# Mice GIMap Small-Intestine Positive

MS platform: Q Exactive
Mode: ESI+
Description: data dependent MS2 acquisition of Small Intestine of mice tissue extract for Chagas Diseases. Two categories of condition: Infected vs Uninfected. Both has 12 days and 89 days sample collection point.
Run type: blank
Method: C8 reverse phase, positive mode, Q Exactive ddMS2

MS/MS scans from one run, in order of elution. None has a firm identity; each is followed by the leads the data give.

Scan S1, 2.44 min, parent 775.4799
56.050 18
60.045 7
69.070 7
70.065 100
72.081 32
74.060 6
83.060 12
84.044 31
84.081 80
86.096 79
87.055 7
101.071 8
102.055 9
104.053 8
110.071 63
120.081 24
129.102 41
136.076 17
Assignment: By mass alone: 136.076 C8H10NO+, 129.102 C6H13N2O+, 120.081 C8H10N+, 110.071 C5H8N3+, 102.055 C4H8NO2+, 101.071 C4H9N2O+, 87.055 C3H7N2O+, 86.096 C5H12N+, 84.081 C5H10N+, 84.044 C4H6NO+, 83.060 C4H7N2+, 74.060 C3H8NO+, 72.081 C4H10N+, 70.065 C4H8N+, 69.070 C5H9+, 60.045 C2H6NO+, 56.050 C3H6N+. Commonly read as 136.076 (tyrosine immonium), 120.081 (phenylalanine immonium), 110.071 (histidine immonium), though other structures fit.

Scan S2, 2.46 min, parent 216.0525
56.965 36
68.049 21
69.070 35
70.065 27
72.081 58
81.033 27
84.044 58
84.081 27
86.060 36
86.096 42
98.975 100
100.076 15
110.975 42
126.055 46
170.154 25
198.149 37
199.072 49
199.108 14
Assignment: By mass alone: 126.055 C6H8NO2+, 100.076 C5H10NO+, 86.060 C4H8NO+, 84.081 C5H10N+, 84.044 C4H6NO+, 81.033 C5H5O+, 72.081 C4H10N+, 70.065 C4H8N+, 69.070 C5H9+, 68.049 C4H6N+. Commonly read as 84.081 (lysine or pipecolate immonium), 84.044 (glutamate or glutamine fragment), 70.065 (proline immonium), though other structures fit.

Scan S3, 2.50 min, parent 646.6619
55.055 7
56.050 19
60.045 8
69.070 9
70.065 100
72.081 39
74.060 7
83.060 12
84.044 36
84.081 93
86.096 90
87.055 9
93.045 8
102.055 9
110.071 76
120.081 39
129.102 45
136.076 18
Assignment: Formula candidates: C42H84N3O+ (92% of fragment height). By mass alone: 136.076 C8H10NO+, 129.102 C6H13N2O+, 120.081 C8H10N+, 110.071 C5H8N3+, 102.055 C4H8NO2+, 93.045 C5H5N2+, 87.055 C3H7N2O+, 86.096 C5H12N+, 84.081 C5H10N+, 84.044 C4H6NO+, 83.060 C4H7N2+, 74.060 C3H8NO+, 72.081 C4H10N+, 70.065 C4H8N+, 69.070 C5H9+, 60.045 C2H6NO+, 56.050 C3H6N+, 55.055 C4H7+. Commonly read as 136.076 (tyrosine immonium), 120.081 (phenylalanine immonium), 110.071 (histidine immonium), though other structures fit.

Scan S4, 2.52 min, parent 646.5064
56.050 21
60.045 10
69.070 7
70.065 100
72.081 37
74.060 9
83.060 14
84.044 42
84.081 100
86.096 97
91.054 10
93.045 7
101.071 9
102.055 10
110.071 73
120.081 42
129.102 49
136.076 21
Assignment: By mass alone: 136.076 C8H10NO+, 129.102 C6H13N2O+, 120.081 C8H10N+, 110.071 C5H8N3+, 102.055 C4H8NO2+, 101.071 C4H9N2O+, 93.045 C5H5N2+, 91.054 C7H7+, 86.096 C5H12N+, 84.081 C5H10N+, 84.044 C4H6NO+, 83.060 C4H7N2+, 74.060 C3H8NO+, 72.081 C4H10N+, 70.065 C4H8N+, 69.070 C5H9+, 60.045 C2H6NO+, 56.050 C3H6N+. Commonly read as 136.076 (tyrosine immonium), 120.081 (phenylalanine immonium), 110.071 (histidine immonium), though other structures fit.

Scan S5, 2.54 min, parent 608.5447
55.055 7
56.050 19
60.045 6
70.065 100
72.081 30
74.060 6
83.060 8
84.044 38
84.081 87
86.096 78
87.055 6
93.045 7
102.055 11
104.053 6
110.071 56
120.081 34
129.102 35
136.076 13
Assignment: By mass alone: 136.076 C8H10NO+, 129.102 C6H13N2O+, 120.081 C8H10N+, 110.071 C5H8N3+, 102.055 C4H8NO2+, 93.045 C5H5N2+, 87.055 C3H7N2O+, 86.096 C5H12N+, 84.081 C5H10N+, 84.044 C4H6NO+, 83.060 C4H7N2+, 74.060 C3H8NO+, 72.081 C4H10N+, 70.065 C4H8N+, 60.045 C2H6NO+, 56.050 C3H6N+, 55.055 C4H7+. Commonly read as 120.081 (phenylalanine immonium), 110.071 (histidine immonium), 86.096 (leucine or isoleucine immonium), though other structures fit.

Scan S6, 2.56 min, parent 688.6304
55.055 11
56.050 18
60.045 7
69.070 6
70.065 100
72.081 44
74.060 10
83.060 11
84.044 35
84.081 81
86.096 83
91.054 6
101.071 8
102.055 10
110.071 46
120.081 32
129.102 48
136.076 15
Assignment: By mass alone: 136.076 C8H10NO+, 129.102 C6H13N2O+, 120.081 C8H10N+, 110.071 C5H8N3+, 102.055 C4H8NO2+, 101.071 C4H9N2O+, 91.054 C7H7+, 86.096 C5H12N+, 84.081 C5H10N+, 84.044 C4H6NO+, 83.060 C4H7N2+, 74.060 C3H8NO+, 72.081 C4H10N+, 70.065 C4H8N+, 69.070 C5H9+, 60.045 C2H6NO+, 56.050 C3H6N+, 55.055 C4H7+. Commonly read as 136.076 (tyrosine immonium), 120.081 (phenylalanine immonium), 110.071 (histidine immonium), though other structures fit.

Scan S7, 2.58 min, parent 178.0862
58.066 21 C3H8N+
61.011 8
88.022 48
91.054 50 C7H7+
105.070 24 C8H9+
119.049 39 C8H7O+
125.019 22
132.044 8 C8H6NO+
132.081 63 C9H10N+
136.076 21 C8H10NO+
137.046 21
150.055 13 C8H8NO2+
150.066 100
150.091 20 C9H12NO+
155.030 10
160.039 16
160.076 37 C10H10NO+
178.083 44
Assignment: Composition C10H12NO2+; not identified further. Estimated probability 0.99.

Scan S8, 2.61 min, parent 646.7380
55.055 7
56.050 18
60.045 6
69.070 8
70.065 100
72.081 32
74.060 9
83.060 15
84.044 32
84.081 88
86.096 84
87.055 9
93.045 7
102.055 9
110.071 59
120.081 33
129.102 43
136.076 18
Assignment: By mass alone: 136.076 C8H10NO+, 129.102 C6H13N2O+, 120.081 C8H10N+, 110.071 C5H8N3+, 102.055 C4H8NO2+, 93.045 C5H5N2+, 87.055 C3H7N2O+, 86.096 C5H12N+, 84.081 C5H10N+, 84.044 C4H6NO+, 83.060 C4H7N2+, 74.060 C3H8NO+, 72.081 C4H10N+, 70.065 C4H8N+, 69.070 C5H9+, 60.045 C2H6NO+, 56.050 C3H6N+, 55.055 C4H7+. Commonly read as 136.076 (tyrosine immonium), 120.081 (phenylalanine immonium), 110.071 (histidine immonium), though other structures fit.

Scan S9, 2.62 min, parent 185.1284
60.045 25 C2H6NO+
69.070 12 C5H9+
70.065 100 C4H8N+
72.081 13 C4H10N+
84.044 12 C4H6NO+
86.096 69 C5H12N+
98.060 26 C5H8NO+
112.112 13 C7H14N+
114.092 11 C6H12NO+
125.071 19 C6H9N2O+
126.091 13 C7H12NO+
137.071 9 C7H9N2O+
139.086 21 C7H11N2O+
140.107 19 C8H14NO+
157.097 16 C7H13N2O2+
157.134 11 C8H17N2O+
167.081 16
185.128 37 C9H17N2O2+ (precursor)
Assignment: Best ion formula, uncertain: C9H17N2O2+. Estimated probability 0.85.
Chance of each structure for C9H16N2O2 [M+H]+: 0.11 3-methyl-6-(2-methylpropyl)piperazine-2,5-dione, CC(C)CC1NC(=O)C(C)NC1=O; 0.08 3-[(2S)-Butan-2-yl]-6-methylpiperazine-2,5-dione, CCC(C)C1NC(=O)C(C)NC1=O; 0.81 something else

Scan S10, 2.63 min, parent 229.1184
67.054 12 C5H7+
69.070 8 C5H9+
70.065 100 C4H8N+
72.081 38 C4H10N+
81.070 9 C6H9+
84.044 25 C4H6NO+
84.081 13 C5H10N+
85.040 7 C3H5N2O+
86.096 14 C5H12N+
91.054 4 C7H7+
95.086 7 C7H11+
98.096 4 C6H12N+
109.101 11 C8H13+
141.102 7 C7H13N2O+
181.097 26 C9H13N2O2+
183.113 32 C9H15N2O2+
211.108 18 C10H15N2O3+
229.117 5 C10H17N2O4+ (precursor)
Assignment: [M+H]+ of C10H16N2O4; a weak lead is Pyroglutamylvaline, CC(C)C(NC(=O)C1CCC(=O)N1)C(=O)O or something close to it. Estimated probability 0.51.
Chance of each structure for C10H16N2O4 [M+H]+: 0.34 Pyroglutamylvaline, CC(C)C(NC(=O)C1CCC(=O)N1)C(=O)O; 0.04 3-(3,6-dioxo-5-propan-2-ylpiperazin-2-yl)propanoic acid, CC(C)C1NC(=O)C(CCC(=O)O)NC1=O; 0.62 something else

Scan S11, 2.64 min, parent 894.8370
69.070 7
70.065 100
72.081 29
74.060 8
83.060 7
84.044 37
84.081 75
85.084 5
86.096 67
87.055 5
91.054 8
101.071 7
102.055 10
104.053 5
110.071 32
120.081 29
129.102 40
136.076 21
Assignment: By mass alone: 136.076 C8H10NO+, 129.102 C6H13N2O+, 120.081 C8H10N+, 110.071 C5H8N3+, 102.055 C4H8NO2+, 101.071 C4H9N2O+, 91.054 C7H7+, 86.096 C5H12N+, 84.081 C5H10N+, 84.044 C4H6NO+, 83.060 C4H7N2+, 74.060 C3H8NO+, 72.081 C4H10N+, 70.065 C4H8N+, 69.070 C5H9+. Commonly read as 136.076 (tyrosine immonium), 120.081 (phenylalanine immonium), 110.071 (histidine immonium), though other structures fit.

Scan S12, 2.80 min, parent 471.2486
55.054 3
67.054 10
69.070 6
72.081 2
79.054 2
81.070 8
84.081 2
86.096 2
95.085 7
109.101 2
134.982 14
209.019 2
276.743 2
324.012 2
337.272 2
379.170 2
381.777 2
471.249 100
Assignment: By mass alone: 109.101 C8H13+, 95.085 C7H11+, 86.096 C5H12N+, 84.081 C5H10N+, 81.070 C6H9+, 79.054 C6H7+, 72.081 C4H10N+, 69.070 C5H9+, 67.054 C5H7+, 55.054 C4H7+.

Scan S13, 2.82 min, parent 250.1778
57.070 3 C4H9+
59.049 15 C3H7O+
60.053 3
68.050 2 C4H6N+
81.070 3 C6H9+
84.080 3 C5H10N+
84.119 1
91.054 3 C7H7+
93.070 2 C7H9+
97.909 1
110.973 1
112.039 2
120.081 5 C8H10N+
121.064 8 C8H9O+
136.062 2
208.107 2
222.160 3
250.177 100 C13H25NNaO2+ (precursor)
Assignment: C13H25NNaO2+; most likely C13H25NO2 as [M+Na]+. No structure assigned. This ion alone may not settle the call. Estimated probability 0.81.

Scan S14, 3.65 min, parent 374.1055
70.065 9 C4H8N+
86.096 9 C5H12N+
88.112 3 C5H14N+
124.999 3
184.074 14
252.084 4 C10H15NNaO5+
254.062 2
270.095 3
296.074 22 C11H15NNaO7+
313.984 3
314.085 16 C11H17NNaO8+
356.095 79 C13H19NNaO9+
374.106 100 C13H21NNaO10+ (precursor)
Assignment: C13H21NNaO10+; most likely C13H21NO10 as [M+Na]+. No structure assigned. Estimated probability 0.96.
Chance of each structure for C13H21NO10 [M+Na]+: 0.21 N-Acetyl-9-O-acetylneuraminic acid, CC(=O)NC1C(O)CC(O)(C(=O)O)OC1C(O)C(O)COC(C)=O; 0.18 CC(=O)NC1C(OC(C)=O)CC(O)(C(=O)O)OC1C(O)C(O)CO; 0.11 7-O-Acetyl-N-acetylneuraminic acid, CC(=O)NC1C(O)CC(O)(C(=O)O)OC1C(OC(C)=O)C(O)CO; 0.04 CC(=O)N(C(C)=O)C1C(O)CC(O)(C(=O)O)OC1C(O)C(O)CO; 0.46 something else

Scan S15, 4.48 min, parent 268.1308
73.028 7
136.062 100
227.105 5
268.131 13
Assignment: Formula candidates: C13H14N7+ (71% of fragment height). By mass alone: 136.062 C5H6N5+, 73.028 C3H5O2+. Commonly read as 136.062 (protonated adenine), though other structures fit.

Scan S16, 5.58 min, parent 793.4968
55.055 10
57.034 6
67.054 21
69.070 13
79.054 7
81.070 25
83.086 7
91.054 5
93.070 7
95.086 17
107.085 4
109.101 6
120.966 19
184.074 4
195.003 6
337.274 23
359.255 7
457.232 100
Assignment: By mass alone: 109.101 C8H13+, 95.086 C7H11+, 93.070 C7H9+, 91.054 C7H7+, 83.086 C6H11+, 81.070 C6H9+, 79.054 C6H7+, 69.070 C5H9+, 67.054 C5H7+, 57.034 C3H5O+, 55.055 C4H7+.

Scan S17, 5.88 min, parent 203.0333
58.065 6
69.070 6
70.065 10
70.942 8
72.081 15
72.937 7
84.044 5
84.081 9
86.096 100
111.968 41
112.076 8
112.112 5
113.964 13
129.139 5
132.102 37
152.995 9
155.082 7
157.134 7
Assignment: Reads as inorganic or metal-containing ion. A better scan would help confirm this. Estimated probability 0.78.

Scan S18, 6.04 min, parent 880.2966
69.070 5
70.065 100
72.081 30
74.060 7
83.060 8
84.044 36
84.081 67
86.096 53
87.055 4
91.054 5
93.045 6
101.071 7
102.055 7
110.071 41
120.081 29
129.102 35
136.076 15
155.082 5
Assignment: By mass alone: 136.076 C8H10NO+, 129.102 C6H13N2O+, 120.081 C8H10N+, 110.071 C5H8N3+, 102.055 C4H8NO2+, 101.071 C4H9N2O+, 93.045 C5H5N2+, 91.054 C7H7+, 86.096 C5H12N+, 84.081 C5H10N+, 84.044 C4H6NO+, 83.060 C4H7N2+, 74.060 C3H8NO+, 72.081 C4H10N+, 70.065 C4H8N+. Commonly read as 136.076 (tyrosine immonium), 120.081 (phenylalanine immonium), 110.071 (histidine immonium), though other structures fit.

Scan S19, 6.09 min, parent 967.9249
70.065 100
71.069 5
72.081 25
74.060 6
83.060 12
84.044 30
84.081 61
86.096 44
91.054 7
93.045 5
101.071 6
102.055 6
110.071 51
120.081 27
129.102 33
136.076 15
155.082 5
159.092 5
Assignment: By mass alone: 136.076 C8H10NO+, 129.102 C6H13N2O+, 120.081 C8H10N+, 110.071 C5H8N3+, 102.055 C4H8NO2+, 101.071 C4H9N2O+, 93.045 C5H5N2+, 91.054 C7H7+, 86.096 C5H12N+, 84.081 C5H10N+, 84.044 C4H6NO+, 83.060 C4H7N2+, 74.060 C3H8NO+, 72.081 C4H10N+, 70.065 C4H8N+. Commonly read as 120.081 (phenylalanine immonium), 110.071 (histidine immonium), 86.096 (leucine or isoleucine immonium), though other structures fit.

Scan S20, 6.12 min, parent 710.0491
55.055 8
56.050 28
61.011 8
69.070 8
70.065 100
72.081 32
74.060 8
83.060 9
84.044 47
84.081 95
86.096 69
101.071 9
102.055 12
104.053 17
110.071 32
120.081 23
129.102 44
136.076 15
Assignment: By mass alone: 136.076 C8H10NO+, 129.102 C6H13N2O+, 120.081 C8H10N+, 110.071 C5H8N3+, 102.055 C4H8NO2+, 101.071 C4H9N2O+, 86.096 C5H12N+, 84.081 C5H10N+, 84.044 C4H6NO+, 83.060 C4H7N2+, 74.060 C3H8NO+, 72.081 C4H10N+, 70.065 C4H8N+, 69.070 C5H9+, 56.050 C3H6N+, 55.055 C4H7+. Commonly read as 136.076 (tyrosine immonium), 120.081 (phenylalanine immonium), 110.071 (histidine immonium), though other structures fit.

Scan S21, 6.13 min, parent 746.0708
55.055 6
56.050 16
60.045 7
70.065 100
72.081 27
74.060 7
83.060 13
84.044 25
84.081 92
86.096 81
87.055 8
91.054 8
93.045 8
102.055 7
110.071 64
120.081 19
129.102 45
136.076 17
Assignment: By mass alone: 136.076 C8H10NO+, 129.102 C6H13N2O+, 120.081 C8H10N+, 110.071 C5H8N3+, 102.055 C4H8NO2+, 93.045 C5H5N2+, 91.054 C7H7+, 87.055 C3H7N2O+, 86.096 C5H12N+, 84.081 C5H10N+, 84.044 C4H6NO+, 83.060 C4H7N2+, 74.060 C3H8NO+, 72.081 C4H10N+, 70.065 C4H8N+, 60.045 C2H6NO+, 56.050 C3H6N+, 55.055 C4H7+. Commonly read as 136.076 (tyrosine immonium), 120.081 (phenylalanine immonium), 110.071 (histidine immonium), though other structures fit.

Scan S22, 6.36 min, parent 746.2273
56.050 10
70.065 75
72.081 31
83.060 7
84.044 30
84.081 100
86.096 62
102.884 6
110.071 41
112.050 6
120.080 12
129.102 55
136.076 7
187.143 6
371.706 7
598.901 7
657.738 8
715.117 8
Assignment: By mass alone: 136.076 C8H10NO+, 129.102 C6H13N2O+, 112.050 C4H6N3O+, 110.071 C5H8N3+, 86.096 C5H12N+, 84.081 C5H10N+, 84.044 C4H6NO+, 83.060 C4H7N2+, 72.081 C4H10N+, 70.065 C4H8N+, 56.050 C3H6N+. Commonly read as 110.071 (histidine immonium), 86.096 (leucine or isoleucine immonium), 84.081 (lysine or pipecolate immonium), though other structures fit.
